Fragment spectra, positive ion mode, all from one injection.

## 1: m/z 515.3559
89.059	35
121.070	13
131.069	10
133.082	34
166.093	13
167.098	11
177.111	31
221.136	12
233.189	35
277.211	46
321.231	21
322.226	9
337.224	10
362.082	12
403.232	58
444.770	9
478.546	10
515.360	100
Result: Best ion formula, uncertain: C28H51O8+. Retention 8.0 min.

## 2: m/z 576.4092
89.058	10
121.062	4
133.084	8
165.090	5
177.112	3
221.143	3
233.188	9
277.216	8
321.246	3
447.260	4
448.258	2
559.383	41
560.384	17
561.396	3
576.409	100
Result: [M+NH4]+ of C30H54O9, probably Anapoe-X-114, CC(C)(C)CC(C)(C)c1ccc(OCCOCCOCCOCCOCCOCCOCCOCCO)cc1. Retention 8.1 min.
Possible structures for C30H54O9 [M+NH4]+ (probability): 0.74 Anapoe-X-114, CC(C)(C)CC(C)(C)c1ccc(OCCOCCOCCOCCOCCOCCOCCOCCO)cc1; 0.04 CCCCCCCCc1ccc(OCCOCCOCCOCCOCCOCCOCCOCCO)cc1; 0.22 something else
Assigned peaks: 89.058 = C4H9O2+ from *CCOCCO; 133.084 = C6H13O3+ from *CCOCCOCCO; 165.090 = C10H13O2+; 177.112 = C8H17O4+ from *CCOCCOCCOCCO; 233.188 = C16H25O+ from *CCOc1ccc(C(C)(C)CC(C)(C)C)cc1; 277.216 = C18H29O2+ from *CCOCCOc1ccc(C(C)(C)CC(C)(C)C)cc1; 447.260 = C22H39O9+ from *c1ccc(OCCOCCOCCOCCOCCOCCOCCOCCO)cc1; 559.383 = C30H55O9+ (NH3 lost); 576.409 = C30H58NO9+ precursor

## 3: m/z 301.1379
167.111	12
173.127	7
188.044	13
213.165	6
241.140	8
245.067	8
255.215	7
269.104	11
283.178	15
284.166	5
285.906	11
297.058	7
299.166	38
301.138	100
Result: Best ion formula, uncertain: C16H22NaO4+. This scan alone may not settle the call. Retention 7.8 min.

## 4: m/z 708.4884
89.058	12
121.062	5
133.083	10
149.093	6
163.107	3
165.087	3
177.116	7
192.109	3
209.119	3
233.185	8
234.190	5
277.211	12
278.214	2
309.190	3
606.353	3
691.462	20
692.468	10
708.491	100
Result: Ion formula C36H70NO12+; adduct and structure open. This scan alone may not settle the call. Retention 8.1 min.

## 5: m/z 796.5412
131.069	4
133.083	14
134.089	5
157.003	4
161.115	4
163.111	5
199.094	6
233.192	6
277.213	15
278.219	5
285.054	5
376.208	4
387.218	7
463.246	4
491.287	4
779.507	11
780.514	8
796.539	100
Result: Best ion formula, uncertain: C40H78NO14+. This scan alone may not settle the call. Retention 8.1 min.
Possible structures for C40H74O14 [M+NH4]+ (probability): 0.13 Triton X-100.13, CC(C)(C)CC(C)(C)c1ccc(OCCOCCOCCOCCOCCOCCOCCOCCOCCOCCOCCOCCOCCO)cc1; 0.07 CCCCCCCCc1ccc(OCCOCCOCCOCCOCCOCCOCCOCCOCCOCCOCCOCCOCCO)cc1; 0.80 something else
Assigned peaks: 131.069 = C6H11O3+; 163.111 = C11H15O+; 199.094 = C10H15O4+; 277.213 = C18H29O2+; 376.208 = C21H30NO5+; 491.287 = C24H43O10+; 779.507 = C40H75O14+ (NH3 lost); 780.514 = C39H74NO14+ (CH4 lost); 796.539 = C40H78NO14+ precursor

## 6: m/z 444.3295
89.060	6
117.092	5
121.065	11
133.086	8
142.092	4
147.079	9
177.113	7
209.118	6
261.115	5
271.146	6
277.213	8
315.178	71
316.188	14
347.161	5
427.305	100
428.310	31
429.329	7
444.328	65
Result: [M+NH4]+ of C24H42O6, probably CC(C)(C)CC(C)(C)c1ccc(OCCOCCOCCOCCOCCO)cc1. Likely class: Benzene and substituted derivatives. Retention 8.2 min.
Possible structures for C24H42O6 [M+NH4]+ (probability): 0.72 CC(C)(C)CC(C)(C)c1ccc(OCCOCCOCCOCCOCCO)cc1; 0.05 CCCCCC(C)(C)c1ccc(OCCOCCOCCOCCOCCO)cc1; 0.23 something else
Assigned peaks: 121.065 = C8H9O+; 147.079 = C10H11O+; 209.118 = C12H17O3+; 315.178 = C16H27O6+ from *c1ccc(OCCOCCOCCOCCOCCO)cc1; 427.305 = C24H43O6+ (NH3 lost); 444.328 = C24H46NO6+ precursor

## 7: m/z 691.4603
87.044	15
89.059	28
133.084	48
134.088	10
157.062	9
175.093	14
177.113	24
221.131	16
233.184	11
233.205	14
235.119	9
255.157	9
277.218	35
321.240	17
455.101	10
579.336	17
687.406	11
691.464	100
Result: Best ion formula, uncertain: C36H67O12+. Retention 7.8 min.

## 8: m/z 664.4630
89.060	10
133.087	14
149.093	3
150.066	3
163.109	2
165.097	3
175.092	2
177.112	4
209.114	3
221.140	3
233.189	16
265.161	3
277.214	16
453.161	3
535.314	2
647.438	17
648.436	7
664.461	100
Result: Tentatively Oxtoxynol-10, CC(C)(C)CC(C)(C)c1ccc(OCCOCCOCCOCCOCCOCCOCCOCCOCCOCCO)cc1 (C34H62O11, [M+NH4]+). Retention 8.1 min.
Possible structures for C34H62O11 [M+NH4]+ (probability): 0.56 Oxtoxynol-10, CC(C)(C)CC(C)(C)c1ccc(OCCOCCOCCOCCOCCOCCOCCOCCOCCOCCO)cc1; 0.10 CCCCCCCCc1ccc(OCCOCCOCCOCCOCCOCCOCCOCCOCCOCCO)cc1; 0.04 CCCCCC(C)(C)c1ccc(OCCOCCOCCOCCOCCOCCOCCOCCOCCOCCO)cc1; 0.30 something else
Assigned peaks: 89.060 = C4H9O2+; 133.087 = C6H13O3+; 177.112 = C8H17O4+; 233.189 = C16H25O+; 277.214 = C18H29O2+; 535.314 = C26H47O11+; 647.438 = C34H63O11+ (NH3 lost); 664.461 = C34H66NO11+ precursor

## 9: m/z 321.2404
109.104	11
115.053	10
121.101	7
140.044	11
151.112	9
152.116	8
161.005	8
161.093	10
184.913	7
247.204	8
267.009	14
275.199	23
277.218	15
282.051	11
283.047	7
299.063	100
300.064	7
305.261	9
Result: Ion formula C20H33O3+; adduct and structure open. This scan alone may not settle the call. Some main peaks are unassigned, so the spectrum may be mixed. Retention 7.9 min.

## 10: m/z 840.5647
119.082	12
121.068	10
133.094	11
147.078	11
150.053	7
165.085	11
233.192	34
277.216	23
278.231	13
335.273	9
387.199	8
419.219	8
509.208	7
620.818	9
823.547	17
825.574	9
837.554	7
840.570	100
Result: Best ion formula, uncertain: C42H82NO15+. This scan alone may not settle the call. Retention 8.3 min.

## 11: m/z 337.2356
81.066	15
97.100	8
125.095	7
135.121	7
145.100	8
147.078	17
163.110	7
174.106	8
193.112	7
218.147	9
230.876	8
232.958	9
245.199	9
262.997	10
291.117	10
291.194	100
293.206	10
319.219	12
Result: Best ion formula, uncertain: C20H33O4+. Retention 8.3 min.
Possible structures for C20H32O4 [M+H]+ (probability): 0.09 4-(11-ethoxyundecoxy)benzoic acid, CCOCCCCCCCCCCCOc1ccc(C(=O)O)cc1; 0.91 something else
Assigned peaks: 97.100 = C7H13+; 125.095 = C8H13O+; 145.100 = C11H13+; 163.110 = C11H15O+; 291.194 = C18H27O3+ (C2H6O lost)

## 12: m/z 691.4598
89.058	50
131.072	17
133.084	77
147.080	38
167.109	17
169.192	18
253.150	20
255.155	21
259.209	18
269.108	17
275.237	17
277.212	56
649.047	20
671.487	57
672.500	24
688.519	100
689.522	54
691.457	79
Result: Best ion formula, uncertain: C36H67O12+. This scan alone may not settle the call. Some main peaks are unassigned, so the spectrum may be mixed. Retention 8.4 min.

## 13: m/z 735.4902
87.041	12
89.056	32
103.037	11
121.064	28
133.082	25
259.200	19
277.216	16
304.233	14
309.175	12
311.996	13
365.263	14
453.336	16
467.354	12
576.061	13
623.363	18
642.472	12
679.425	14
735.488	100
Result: Best ion formula, uncertain: C38H71O13+. This scan alone may not settle the call. Retention 7.8 min.

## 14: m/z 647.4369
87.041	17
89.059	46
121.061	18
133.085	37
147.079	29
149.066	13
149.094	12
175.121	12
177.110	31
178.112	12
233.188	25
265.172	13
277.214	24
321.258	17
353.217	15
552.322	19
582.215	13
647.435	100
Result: Best ion formula, uncertain: C34H63O11+. Retention 8.2 min.

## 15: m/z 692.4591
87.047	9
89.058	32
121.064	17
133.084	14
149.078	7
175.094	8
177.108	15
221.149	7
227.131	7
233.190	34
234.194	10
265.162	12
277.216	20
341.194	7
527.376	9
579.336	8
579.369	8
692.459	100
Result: Best ion formula, uncertain: C36H67O12+. What was isolated is the M+1 isotope of that ion. Retention 8.3 min.

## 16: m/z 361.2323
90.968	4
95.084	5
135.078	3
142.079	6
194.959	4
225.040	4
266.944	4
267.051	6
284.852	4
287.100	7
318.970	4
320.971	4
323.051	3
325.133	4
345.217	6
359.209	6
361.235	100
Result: Best ion formula, uncertain: C20H34NaO4+. This scan alone may not settle the call. Retention 8.0 min.

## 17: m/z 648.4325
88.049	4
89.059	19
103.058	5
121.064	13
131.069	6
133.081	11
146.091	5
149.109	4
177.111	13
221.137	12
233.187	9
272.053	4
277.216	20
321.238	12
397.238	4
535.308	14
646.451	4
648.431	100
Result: Best ion formula, uncertain: C34H63O11+. What was isolated is the M+1 isotope of that ion. Retention 8.3 min.

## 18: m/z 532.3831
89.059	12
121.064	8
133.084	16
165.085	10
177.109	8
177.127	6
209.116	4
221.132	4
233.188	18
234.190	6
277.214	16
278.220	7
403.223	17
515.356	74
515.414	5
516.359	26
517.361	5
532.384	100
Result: [M+NH4]+ of C28H50O8, probably CC(C)(C)CC(C)(C)c1ccc(OCCOCCOCCOCCOCCOCCOCCO)cc1. Retention 8.1 min.
Possible structures for C28H50O8 [M+NH4]+ (probability): 0.73 CC(C)(C)CC(C)(C)c1ccc(OCCOCCOCCOCCOCCOCCOCCO)cc1; 0.04 CCCCCC(C)(C)c1ccc(OCCOCCOCCOCCOCCOCCOCCO)cc1; 0.23 something else
Assigned peaks: 121.064 = C8H9O+; 177.127 = C12H17O+; 209.116 = C12H17O3+; 221.132 = C17H17+; 233.188 = C16H25O+ from *CCOc1ccc(C(C)(C)CC(C)(C)C)cc1; 277.214 = C18H29O2+ from *CCOCCOc1ccc(C(C)(C)CC(C)(C)C)cc1; 515.356 = C28H51O8+ (NH3 lost); 532.384 = C28H54NO8+ precursor

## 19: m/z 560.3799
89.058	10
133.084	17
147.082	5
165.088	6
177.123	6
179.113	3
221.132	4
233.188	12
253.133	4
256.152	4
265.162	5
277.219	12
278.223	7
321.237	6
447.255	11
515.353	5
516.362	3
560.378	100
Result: Best ion formula, uncertain: C29H54NO9+. This scan alone may not settle the call. Retention 8.4 min.
Assigned peaks: 89.058 = C4H9O2+; 133.084 = C6H13O3+; 221.132 = C17H17+; 233.188 = C16H25O+; 256.152 = C13H22NO4+; 265.162 = C12H25O6+; 447.255 = C22H39O9+; 515.353 = C28H51O8+ (CH3NO lost); 560.378 = C29H54NO9+ precursor

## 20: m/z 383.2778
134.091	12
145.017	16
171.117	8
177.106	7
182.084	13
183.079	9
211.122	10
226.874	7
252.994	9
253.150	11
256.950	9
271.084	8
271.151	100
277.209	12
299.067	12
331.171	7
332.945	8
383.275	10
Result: Tentatively Triton X-45(n=4), CC(C)(C)CC(C)(C)c1ccc(OCCOCCOCCOCCO)cc1 (C22H38O5, [M+H]+). This scan alone may not settle the call. Retention 7.8 min.
Possible structures for C22H38O5 [M+H]+ (probability): 0.61 Triton X-45(n=4), CC(C)(C)CC(C)(C)c1ccc(OCCOCCOCCOCCO)cc1; 0.39 something else
Assigned peaks: 171.117 = C13H15+; 183.079 = C13H11O+; 271.151 = C14H23O5+; 383.275 = C22H39O5+ precursor

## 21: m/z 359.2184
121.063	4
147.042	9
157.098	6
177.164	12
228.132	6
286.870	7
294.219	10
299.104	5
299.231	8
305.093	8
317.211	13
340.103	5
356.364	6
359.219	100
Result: Best ion formula, uncertain: C20H32NaO4+. This scan alone may not settle the call. Retention 8.3 min.
Possible structures for C20H32O4 [M+Na]+ (probability): 0.16 PGB1, CCCCCC(O)C=CC1=C(CCCCCCC(=O)O)C(=O)CC1; 0.84 something else
Assigned peaks: 177.164 = C13H21+; 317.211 = C20H29O3+ (H3NaO lost); 359.219 = C20H32NaO4+ precursor

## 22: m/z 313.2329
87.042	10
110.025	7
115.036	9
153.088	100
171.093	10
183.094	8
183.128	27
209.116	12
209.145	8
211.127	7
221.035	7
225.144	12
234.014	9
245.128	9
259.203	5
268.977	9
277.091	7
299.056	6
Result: Tentatively Luperox 101, CC(C)(C)OOC(C)(C)CCC(C)(C)OOC(C)(C)C (C16H34O4, [M+Na]+). This ion alone may not settle the call. Retention 7.9 min.
Assigned peaks: 87.042 = C4H7O2+; 115.036 = C3H8NaO3+; 153.088 = C7H14NaO2+; 225.144 = C11H22NaO3+ (C5H12O lost)

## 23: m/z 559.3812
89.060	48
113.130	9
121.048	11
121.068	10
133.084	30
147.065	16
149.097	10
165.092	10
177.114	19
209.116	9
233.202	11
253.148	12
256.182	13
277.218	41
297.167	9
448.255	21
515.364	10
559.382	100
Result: Best ion formula, uncertain: C30H55O9+. This scan alone may not settle the call. Retention 8.3 min.

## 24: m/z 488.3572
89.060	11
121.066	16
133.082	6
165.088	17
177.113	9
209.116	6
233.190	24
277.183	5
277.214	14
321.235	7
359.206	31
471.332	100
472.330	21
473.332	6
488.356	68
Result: Ion formula C26H50NO7+; adduct and structure open. Likely class: Benzene and substituted derivatives. This scan alone may not settle the call. Retention 8.1 min.
Assigned peaks: 121.066 = C8H9O+; 209.116 = C12H17O3+; 233.190 = C16H25O+; 359.206 = C18H31O7+; 471.332 = C26H47O7+ (NH3 lost); 472.330 = C25H46NO7+ (CH4 lost); 488.356 = C26H50NO7+ precursor

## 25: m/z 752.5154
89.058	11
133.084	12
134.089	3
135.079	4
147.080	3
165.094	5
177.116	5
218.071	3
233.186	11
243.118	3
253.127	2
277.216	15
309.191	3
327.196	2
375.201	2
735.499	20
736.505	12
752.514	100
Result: Best ion formula, uncertain: C38H74NO13+. Retention 8.1 min.
Possible structures for C38H70O13 [M+NH4]+ (probability): 0.09 CCCCCCCCc1ccc(OCCOCCOCCOCCOCCOCCOCCOCCOCCOCCOCCOCCO)cc1; 0.03 CC(C)(C)CC(C)(C)c1ccc(OCCOCCOCCOCCOCCOCCOCCOCCOCCOCCOCCOCCO)cc1; 0.88 something else
Assigned peaks: 89.058 = C4H9O2+; 133.084 = C6H13O3+; 135.079 = C9H11O+; 147.080 = C10H11O+; 243.118 = C19H15+; 253.127 = C10H21O7+; 277.216 = C18H29O2+; 309.191 = C14H29O7+; 327.196 = C21H27O3+; 375.201 = C18H31O8+; 752.514 = C38H74NO13+ precursor

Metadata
Source: Citrus sinensis
Acquired on: maXis 4G
Run details: material: leaf; extract: ethanol (100%)
Dataset: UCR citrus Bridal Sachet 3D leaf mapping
